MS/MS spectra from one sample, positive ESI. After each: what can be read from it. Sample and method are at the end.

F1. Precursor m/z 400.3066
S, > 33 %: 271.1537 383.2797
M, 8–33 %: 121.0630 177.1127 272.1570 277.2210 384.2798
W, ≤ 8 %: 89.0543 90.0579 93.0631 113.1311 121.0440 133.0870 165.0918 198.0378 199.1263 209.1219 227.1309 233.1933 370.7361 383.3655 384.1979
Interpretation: [M+NH4]+ of C22H38O5; best candidate, uncertain: Triton X-45(n=4), CC(C)(C)CC(C)(C)c1ccc(OCCOCCOCCOCCO)cc1. Class: Benzene and substituted derivatives. Estimated probability 0.66. It comes off at 14.5 min.
Fragment ions: 271.1537 C14H23O5+ | 383.2797 C22H39O5+
Candidates for C22H38O5 [M+NH4]+, with the chance of each: Triton X-45(n=4), CC(C)(C)CC(C)(C)c1ccc(OCCOCCOCCOCCO)cc1 (0.66) | CCCCCC(C)(C)c1ccc(OCCOCCOCCOCCO)cc1 (0.03) | not listed (0.31)

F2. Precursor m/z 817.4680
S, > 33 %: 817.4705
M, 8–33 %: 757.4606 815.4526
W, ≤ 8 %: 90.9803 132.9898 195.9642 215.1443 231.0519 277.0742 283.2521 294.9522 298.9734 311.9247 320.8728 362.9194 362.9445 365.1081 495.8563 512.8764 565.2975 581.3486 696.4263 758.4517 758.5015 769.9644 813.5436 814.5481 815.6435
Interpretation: Best ion formula, uncertain: C40H74KO14+. Another ion of the same compound would help confirm this. It comes off at 14.5 min.

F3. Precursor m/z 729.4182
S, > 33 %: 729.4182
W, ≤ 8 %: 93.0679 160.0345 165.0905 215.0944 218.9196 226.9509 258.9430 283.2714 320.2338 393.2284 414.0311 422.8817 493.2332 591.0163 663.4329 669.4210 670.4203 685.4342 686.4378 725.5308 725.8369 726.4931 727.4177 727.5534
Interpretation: Best ion formula, uncertain: C39H62NaO11+. A better scan would help confirm this. It comes off at 14.5 min.

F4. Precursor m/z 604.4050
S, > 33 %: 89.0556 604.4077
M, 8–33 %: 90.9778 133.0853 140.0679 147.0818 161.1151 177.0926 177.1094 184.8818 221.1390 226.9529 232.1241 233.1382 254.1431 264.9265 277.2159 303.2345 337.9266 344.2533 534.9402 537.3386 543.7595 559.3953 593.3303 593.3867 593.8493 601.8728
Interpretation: Best ion formula, uncertain: C28H62NO10S+. This spectrum alone may not be enough to confirm it. It comes off at 14.6 min.

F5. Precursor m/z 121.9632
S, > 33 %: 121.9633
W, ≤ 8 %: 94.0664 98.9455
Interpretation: Reads as inorganic or metal-containing ion. A better scan would help confirm this. Estimated probability 0.74. It comes off at 14.6 min.

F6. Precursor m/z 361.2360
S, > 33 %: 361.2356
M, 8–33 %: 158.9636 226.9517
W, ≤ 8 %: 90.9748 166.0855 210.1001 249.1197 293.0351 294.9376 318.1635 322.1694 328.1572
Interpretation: Best ion formula, uncertain: C20H34NaO4+. A better scan would help confirm this. It comes off at 14.6 min.

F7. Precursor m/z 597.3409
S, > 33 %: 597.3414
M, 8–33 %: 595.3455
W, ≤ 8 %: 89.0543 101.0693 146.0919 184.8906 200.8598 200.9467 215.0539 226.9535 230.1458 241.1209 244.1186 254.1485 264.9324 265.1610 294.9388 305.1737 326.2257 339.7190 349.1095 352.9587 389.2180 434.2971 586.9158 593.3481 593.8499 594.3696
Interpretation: Ion formula C30H54KO9+; adduct and structure open. Another ion of the same compound would help confirm this. It comes off at 14.6 min.

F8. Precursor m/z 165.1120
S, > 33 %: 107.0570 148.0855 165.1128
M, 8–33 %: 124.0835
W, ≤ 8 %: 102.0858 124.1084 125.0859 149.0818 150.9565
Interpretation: Best ion formula, uncertain: C8H13N4+. A better scan would help confirm this. It comes off at 14.6 min.

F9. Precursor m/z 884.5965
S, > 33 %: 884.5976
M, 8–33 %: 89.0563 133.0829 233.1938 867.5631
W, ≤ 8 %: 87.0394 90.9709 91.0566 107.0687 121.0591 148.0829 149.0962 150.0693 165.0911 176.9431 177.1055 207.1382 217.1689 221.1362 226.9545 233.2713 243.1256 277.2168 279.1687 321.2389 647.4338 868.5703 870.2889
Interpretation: Precursor loses NH3 to 867.5631. Low-mass fragments fit 107.0687 C4H11O3+. No confident formula. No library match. It comes off at 14.6 min.

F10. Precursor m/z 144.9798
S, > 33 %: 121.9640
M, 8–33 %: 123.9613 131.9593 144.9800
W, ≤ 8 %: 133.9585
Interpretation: Reads as inorganic or metal-containing ion. A better scan would help confirm this. Estimated probability 0.67. It comes off at 14.6 min.

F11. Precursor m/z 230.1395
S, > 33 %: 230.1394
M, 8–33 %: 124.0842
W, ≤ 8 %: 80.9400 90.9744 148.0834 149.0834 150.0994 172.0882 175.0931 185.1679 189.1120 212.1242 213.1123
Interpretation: Ion formula C12H16N5+; adduct and structure open. A better scan would help confirm this. It comes off at 14.6 min.

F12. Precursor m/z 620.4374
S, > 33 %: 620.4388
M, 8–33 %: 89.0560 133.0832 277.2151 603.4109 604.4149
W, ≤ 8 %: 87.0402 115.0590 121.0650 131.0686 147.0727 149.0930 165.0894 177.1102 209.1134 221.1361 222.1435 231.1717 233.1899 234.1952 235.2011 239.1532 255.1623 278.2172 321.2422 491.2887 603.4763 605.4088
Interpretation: [M+NH4]+ of C32H58O10; best candidate, uncertain: Igepal CA, CC(C)(C)CC(C)(C)c1ccc(OCCOCCOCCOCCOCCOCCOCCOCCOCCO)cc1. Estimated probability 0.58. It comes off at 14.7 min.
Fragment ions: 131.0686 C6H11O3+ | 221.1361 C10H21O5+ | 321.2422 C20H33O3+ | 603.4109 C32H59O10+ | 620.4388 C32H62NO10+ precursor
Candidates for C32H58O10 [M+NH4]+, with the chance of each: Igepal CA, CC(C)(C)CC(C)(C)c1ccc(OCCOCCOCCOCCOCCOCCOCCOCCOCCO)cc1 (0.58) | CCCCCCCCc1ccc(OCCOCCOCCOCCOCCOCCOCCOCCOCCO)cc1 (0.13) | not listed (0.29)

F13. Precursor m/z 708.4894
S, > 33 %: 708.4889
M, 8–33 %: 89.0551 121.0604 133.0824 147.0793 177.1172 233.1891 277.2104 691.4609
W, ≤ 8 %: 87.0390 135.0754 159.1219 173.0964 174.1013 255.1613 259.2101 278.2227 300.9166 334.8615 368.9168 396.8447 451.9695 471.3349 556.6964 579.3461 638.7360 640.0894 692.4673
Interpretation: Ion formula C36H70NO12+; adduct and structure open. A better scan would help confirm this. It comes off at 14.7 min.

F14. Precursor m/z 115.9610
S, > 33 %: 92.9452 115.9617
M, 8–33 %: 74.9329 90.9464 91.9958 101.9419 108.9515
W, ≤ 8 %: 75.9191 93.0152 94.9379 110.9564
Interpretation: Reads as inorganic or metal-containing ion. A better scan would help confirm this. Estimated probability 0.74. It comes off at 14.7 min.

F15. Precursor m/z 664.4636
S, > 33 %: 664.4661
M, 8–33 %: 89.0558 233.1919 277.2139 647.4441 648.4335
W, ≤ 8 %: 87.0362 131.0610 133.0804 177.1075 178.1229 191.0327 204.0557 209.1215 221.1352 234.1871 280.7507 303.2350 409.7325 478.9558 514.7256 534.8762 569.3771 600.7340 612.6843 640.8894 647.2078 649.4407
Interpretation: Best ion formula, uncertain: C34H66NO11+. It comes off at 14.7 min.

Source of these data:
Instrument: maXis 4G
This injection: run type: blank
Project: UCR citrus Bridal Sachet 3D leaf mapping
